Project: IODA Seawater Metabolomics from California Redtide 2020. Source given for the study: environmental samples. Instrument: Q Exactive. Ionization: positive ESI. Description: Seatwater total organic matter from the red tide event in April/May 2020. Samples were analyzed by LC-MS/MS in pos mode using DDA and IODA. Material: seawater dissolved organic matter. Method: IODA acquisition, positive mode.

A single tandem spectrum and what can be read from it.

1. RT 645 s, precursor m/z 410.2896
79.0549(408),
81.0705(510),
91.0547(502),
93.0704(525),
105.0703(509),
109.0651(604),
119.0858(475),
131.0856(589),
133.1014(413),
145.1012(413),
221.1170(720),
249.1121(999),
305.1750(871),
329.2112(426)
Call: Tentative composition C23H40NO5+. Estimated probability 0.74.
